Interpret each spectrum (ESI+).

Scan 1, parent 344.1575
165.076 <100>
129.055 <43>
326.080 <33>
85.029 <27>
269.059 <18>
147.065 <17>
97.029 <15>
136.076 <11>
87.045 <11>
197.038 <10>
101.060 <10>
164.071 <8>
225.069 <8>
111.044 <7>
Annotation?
Low-mass fragments fit 136.076 C8H10NO+, 129.055 C6H9O3+, 111.044 C6H7O2+, 101.060 C5H9O2+, 97.029 C5H5O2+, 87.045 C4H7O2+, 85.029 C4H5O2+. No formula scored well. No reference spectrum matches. Elutes at 0.6 min.

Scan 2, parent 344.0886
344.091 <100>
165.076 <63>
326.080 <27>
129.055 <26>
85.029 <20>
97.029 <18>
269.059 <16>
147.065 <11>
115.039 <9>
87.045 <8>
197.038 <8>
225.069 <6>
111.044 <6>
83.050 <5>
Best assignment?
Low-mass fragments fit 165.076 C6H13O5+, 147.065 C6H11O4+, 129.055 C6H9O3+, 115.039 C5H7O3+, 111.044 C6H7O2+, 97.029 C5H5O2+, 87.045 C4H7O2+, 85.029 C4H5O2+, 83.050 C5H7O+. Tentative formulas, best first: C14H19NO7P+ 0.21; C19H15NNaO4+ 0.16. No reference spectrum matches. Elutes at 0.7 min.

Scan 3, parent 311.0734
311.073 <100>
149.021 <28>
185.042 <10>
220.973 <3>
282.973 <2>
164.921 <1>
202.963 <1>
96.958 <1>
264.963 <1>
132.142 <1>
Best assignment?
C12H16NaO8+; most likely C12H16O8 as [M+Na]+. No structure assigned. This scan alone may not settle the call. Elutes at 1.3 min.
Peaks:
- 311.073 = precursor
- 185.042 = C6H10NaO5+
- 149.021 = C6H6NaO3+
Candidates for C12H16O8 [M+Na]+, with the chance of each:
- Cc1occc(=O)c1OC1OC(CO)C(O)C(O)C1O (9%)
- Glucosylisomaltol, CC(=O)c1occc1OC1OC(CO)C(O)C(O)C1O (6%)
- something else (85%)

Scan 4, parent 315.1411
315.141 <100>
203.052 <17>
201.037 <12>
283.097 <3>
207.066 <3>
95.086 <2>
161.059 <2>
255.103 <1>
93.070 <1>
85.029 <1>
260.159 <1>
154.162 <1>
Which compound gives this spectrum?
Ion formula probably C13H24NaO7+. Elutes at 2.7 min.
Peaks:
- 315.141 = precursor
- 203.052 = C6H12NaO6+
- 201.037 = C6H10NaO6+
- 161.059 = C10H9O2+
- 95.086 = C7H11+
- 93.070 = C7H9+
- 85.029 = C4H5O2+

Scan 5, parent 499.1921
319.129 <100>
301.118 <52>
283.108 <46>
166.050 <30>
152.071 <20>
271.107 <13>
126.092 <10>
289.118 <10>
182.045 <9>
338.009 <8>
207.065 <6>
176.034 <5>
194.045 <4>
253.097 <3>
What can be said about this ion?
C22H31N2O11+; most likely C22H30N2O11 as [M+H]+. No structure assigned. Elutes at 2.7 min.
Peaks:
- 319.129 = C16H19N2O5+
- 301.118 = C16H17N2O4+
- 289.118 = C15H17N2O4+
- 207.065 = C11H11O4+
- 194.045 = C9H8NO4+
- 182.045 = C8H8NO4+
- 176.034 = C9H6NO3+
- 166.050 = C8H8NO3+
- 152.071 = C8H10NO2+
- 126.092 = C7H12NO+

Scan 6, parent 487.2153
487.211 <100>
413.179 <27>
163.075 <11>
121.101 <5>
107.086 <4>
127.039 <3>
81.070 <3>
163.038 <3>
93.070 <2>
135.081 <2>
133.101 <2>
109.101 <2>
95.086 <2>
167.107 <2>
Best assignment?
Low-mass fragments fit 135.081 C9H11O+, 133.101 C10H13+, 127.039 C6H7O3+, 121.101 C9H13+, 109.101 C8H13+, 107.086 C8H11+, 95.086 C7H11+, 93.070 C7H9+, 81.070 C6H9+. No formula scored well. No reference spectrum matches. Elutes at 3.5 min.

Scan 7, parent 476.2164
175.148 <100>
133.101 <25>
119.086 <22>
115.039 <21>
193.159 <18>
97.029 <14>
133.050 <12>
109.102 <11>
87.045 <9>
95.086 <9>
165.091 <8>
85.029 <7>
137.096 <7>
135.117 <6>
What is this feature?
Low-mass fragments fit 137.096 C9H13O+, 135.117 C10H15+, 133.101 C10H13+, 133.050 C5H9O4+, 119.086 C9H11+, 115.039 C5H7O3+, 109.102 C8H13+, 97.029 C5H5O2+, 95.086 C7H11+, 87.045 C4H7O2+, 85.029 C4H5O2+. No formula scored well. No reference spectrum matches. Elutes at 3.5 min.

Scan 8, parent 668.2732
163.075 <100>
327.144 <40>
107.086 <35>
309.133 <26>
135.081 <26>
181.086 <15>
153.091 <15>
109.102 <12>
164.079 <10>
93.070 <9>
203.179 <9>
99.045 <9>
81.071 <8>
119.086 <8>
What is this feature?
Low-mass fragments fit 135.081 C9H11O+, 119.086 C9H11+, 109.102 C8H13+, 107.086 C8H11+, 99.045 C5H7O2+, 93.070 C7H9+, 81.071 C6H9+. Tentative formulas, best first: C26H47NNaO17+ 0.12. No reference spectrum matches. Elutes at 3.7 min.

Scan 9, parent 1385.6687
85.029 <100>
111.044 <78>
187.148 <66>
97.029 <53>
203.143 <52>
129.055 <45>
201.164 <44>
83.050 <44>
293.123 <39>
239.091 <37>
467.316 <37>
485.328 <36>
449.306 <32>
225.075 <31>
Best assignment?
Low-mass fragments fit 129.055 C6H9O3+, 111.044 C6H7O2+, 97.029 C5H5O2+, 85.029 C4H5O2+, 83.050 C5H7O+. No formula scored well. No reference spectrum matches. Elutes at 3.8 min.

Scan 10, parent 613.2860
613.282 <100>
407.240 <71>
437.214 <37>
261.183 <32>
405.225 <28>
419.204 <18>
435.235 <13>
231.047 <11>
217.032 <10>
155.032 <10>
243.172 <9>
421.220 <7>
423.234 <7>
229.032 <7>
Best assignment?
No formula scored well. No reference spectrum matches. Elutes at 3.9 min.

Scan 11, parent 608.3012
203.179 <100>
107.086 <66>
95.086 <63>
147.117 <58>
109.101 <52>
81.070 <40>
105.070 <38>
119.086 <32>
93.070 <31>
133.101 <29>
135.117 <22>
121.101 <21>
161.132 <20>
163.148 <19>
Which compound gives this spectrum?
Low-mass fragments fit 163.148 C12H19+, 161.132 C12H17+, 147.117 C11H15+, 135.117 C10H15+, 133.101 C10H13+, 121.101 C9H13+, 119.086 C9H11+, 109.101 C8H13+, 107.086 C8H11+, 105.070 C8H9+, 95.086 C7H11+, 93.070 C7H9+, 81.070 C6H9+. Tentative formulas, best first: C38H42NO6+ 0.31. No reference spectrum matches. Elutes at 3.9 min.

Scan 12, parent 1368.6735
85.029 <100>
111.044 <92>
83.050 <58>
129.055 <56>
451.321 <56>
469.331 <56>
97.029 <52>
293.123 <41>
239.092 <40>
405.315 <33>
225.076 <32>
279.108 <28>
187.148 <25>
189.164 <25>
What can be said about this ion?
Ion formula probably C64H106NO30+. Another ion of the same compound would help confirm this. Elutes at 4.0 min.
Peaks:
- 469.331 = C30H45O4+
- 451.321 = C30H43O3+
- 405.315 = C29H41O+
- 293.123 = C12H21O8+
- 279.108 = C11H19O8+
- 239.092 = C12H15O5+
- 225.076 = C11H13O5+
- 189.164 = C14H21+
- 187.148 = C14H19+
- 129.055 = C6H9O3+
- 111.044 = C6H7O2+
- 97.029 = C5H5O2+
- 85.029 = C4H5O2+
- 83.050 = C5H7O+

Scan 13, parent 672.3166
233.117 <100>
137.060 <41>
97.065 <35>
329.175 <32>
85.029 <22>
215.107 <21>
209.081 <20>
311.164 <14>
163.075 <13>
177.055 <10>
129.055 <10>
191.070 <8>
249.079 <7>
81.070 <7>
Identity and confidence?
Tentative formulas, best first: C39H46NO9+ 0.53. If right, neutral C39H45NO9, [M+H]+. If C39H46NO9+: peaks explained: 329.175 C20H25O4+, 311.164 C20H23O3+, 233.117 C14H17O3+, 215.107 C14H15O2+, 209.081 C11H13O4+, 191.070 C11H11O3+, 177.055 C10H9O3+, 163.075 C10H11O2+, 137.060 C8H9O2+, 129.055 C6H9O3+, 97.065 C6H9O+, 85.029 C4H5O2+, 81.070 C6H9+. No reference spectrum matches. Elutes at 4.0 min.

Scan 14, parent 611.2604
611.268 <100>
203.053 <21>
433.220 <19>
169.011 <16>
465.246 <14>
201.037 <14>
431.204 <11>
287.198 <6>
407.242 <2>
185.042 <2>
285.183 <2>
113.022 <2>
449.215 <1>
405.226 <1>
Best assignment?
Tentative formulas, best first: C35H40NaO8+ 0.12. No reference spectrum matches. Elutes at 4.4 min.

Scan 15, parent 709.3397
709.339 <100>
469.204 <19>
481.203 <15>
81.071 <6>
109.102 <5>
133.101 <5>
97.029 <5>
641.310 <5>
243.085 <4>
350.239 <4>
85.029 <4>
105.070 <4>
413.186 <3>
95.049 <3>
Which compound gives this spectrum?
Low-mass fragments fit 133.101 C10H13+, 109.102 C8H13+, 105.070 C8H9+, 97.029 C5H5O2+, 95.049 C6H7O+, 85.029 C4H5O2+. No formula scored well. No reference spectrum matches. Elutes at 4.5 min.

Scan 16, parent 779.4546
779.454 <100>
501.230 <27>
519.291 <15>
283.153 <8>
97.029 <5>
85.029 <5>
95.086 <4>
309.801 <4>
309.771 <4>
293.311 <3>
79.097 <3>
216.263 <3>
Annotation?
Low-mass fragments fit 97.029 C5H5O2+, 85.029 C4H5O2+. No formula scored well. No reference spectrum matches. Elutes at 6.9 min.

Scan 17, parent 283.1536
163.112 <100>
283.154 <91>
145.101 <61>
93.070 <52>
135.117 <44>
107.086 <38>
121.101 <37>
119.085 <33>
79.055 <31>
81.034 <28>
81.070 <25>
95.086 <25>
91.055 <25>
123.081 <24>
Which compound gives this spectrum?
C15H23O5+; most likely C15H22O5 as [M+H]+. No structure assigned. Elutes at 7.2 min.
Peaks:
- 283.154 = precursor
- 163.112 = C11H15O+
- 145.101 = C11H13+
- 135.117 = C10H15+
- 123.081 = C8H11O+
- 121.101 = C9H13+
- 119.085 = C9H11+
- 107.086 = C8H11+
- 95.086 = C7H11+
- 93.070 = C7H9+
- 91.055 = C7H7+
- 81.070 = C6H9+
- 81.034 = C5H5O+
- 79.055 = C6H7+

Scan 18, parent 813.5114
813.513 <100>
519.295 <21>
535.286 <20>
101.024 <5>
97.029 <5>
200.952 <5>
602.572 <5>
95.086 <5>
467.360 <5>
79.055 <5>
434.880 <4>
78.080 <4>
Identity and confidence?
Ion formula probably C45H74NaO11+. Elutes at 9.3 min.
Peaks:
- 813.513 = precursor
- 200.952 = C2HO11+
- 101.024 = C4H5O3+
- 97.029 = C5H5O2+
- 95.086 = C7H11+
- 79.055 = C6H7+
Candidates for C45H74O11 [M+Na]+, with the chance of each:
- CCCCCCCCCCCCC=CCCC(OC(C)=O)C1CCC(C(CCC(CCCCCC(CC2=CC(C)OC2=O)OC(C)=O)OC(C)=O)OC(C)=O)O1 (20%)
- CCCCC=CCCCCCCCC(OC(C)=O)C1CCC(CCCC(OC(C)=O)C(CCCCCCCC(CC2=CC(C)OC2=O)OC(C)=O)OC(C)=O)O1 (4%)
- CCCCCCCCCCCCC=CCCC(OC(C)=O)C(CCC(OC(C)=O)C1CCC(CCCCCC(CC2=CC(C)OC2=O)OC(C)=O)O1)OC(C)=O (4%)
- something else (72%)

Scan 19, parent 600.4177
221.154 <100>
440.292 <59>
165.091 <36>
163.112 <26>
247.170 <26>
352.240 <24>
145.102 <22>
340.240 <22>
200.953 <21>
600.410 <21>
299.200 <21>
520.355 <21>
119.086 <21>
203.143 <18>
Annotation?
Low-mass fragments fit 163.112 C11H15O+, 145.102 C11H13+, 119.086 C9H11+. No formula scored well. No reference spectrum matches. Elutes at 9.9 min.

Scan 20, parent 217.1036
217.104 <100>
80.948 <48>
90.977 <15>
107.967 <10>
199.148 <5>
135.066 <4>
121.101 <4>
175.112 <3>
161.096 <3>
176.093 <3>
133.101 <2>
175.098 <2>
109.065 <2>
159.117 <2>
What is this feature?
Low-mass fragments fit 133.101 C10H13+. No formula scored well. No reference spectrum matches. Elutes at 11.3 min.

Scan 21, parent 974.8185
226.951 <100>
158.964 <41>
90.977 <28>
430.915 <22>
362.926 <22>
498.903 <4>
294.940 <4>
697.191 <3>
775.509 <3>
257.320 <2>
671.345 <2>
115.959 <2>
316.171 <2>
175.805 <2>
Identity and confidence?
Probably not a sample metabolite as such: salt cluster ion, C14H10O24F6Na13+. Elutes at 12.1 min.

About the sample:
Source: Stachytarpheta cayennensis
Acquired on: Q Exactive
Method: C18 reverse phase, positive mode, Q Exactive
Latitude and longitude as deposited: 21.63 N, 158.05 W
Material: plant
Extract: methanol-water (4:1)
Study: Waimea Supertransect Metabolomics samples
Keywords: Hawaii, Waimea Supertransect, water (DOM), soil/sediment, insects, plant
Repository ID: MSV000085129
